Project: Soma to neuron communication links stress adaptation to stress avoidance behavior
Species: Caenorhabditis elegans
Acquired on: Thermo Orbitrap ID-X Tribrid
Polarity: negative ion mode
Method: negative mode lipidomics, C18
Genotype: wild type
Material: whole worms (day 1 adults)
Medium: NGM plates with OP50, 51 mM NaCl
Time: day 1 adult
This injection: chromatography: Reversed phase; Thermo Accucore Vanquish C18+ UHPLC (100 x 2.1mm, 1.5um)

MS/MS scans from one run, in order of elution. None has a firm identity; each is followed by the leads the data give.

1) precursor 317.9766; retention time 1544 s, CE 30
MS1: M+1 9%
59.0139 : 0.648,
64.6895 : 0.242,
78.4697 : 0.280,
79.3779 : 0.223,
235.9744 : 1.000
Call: Reads as salt cluster ion (C6H11NO8PNaK-). A better scan would help confirm this.

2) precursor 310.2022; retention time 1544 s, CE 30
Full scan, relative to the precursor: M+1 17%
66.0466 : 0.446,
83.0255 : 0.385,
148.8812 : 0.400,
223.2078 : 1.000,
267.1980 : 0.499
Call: Tentative composition C17H28NO4-. A better scan would help confirm this.

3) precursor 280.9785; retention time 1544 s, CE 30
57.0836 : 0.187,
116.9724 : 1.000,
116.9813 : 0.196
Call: Reads as salt cluster ion (C6H9O6ClNa3-). A better scan would help confirm this. The spectrum may be mixed.
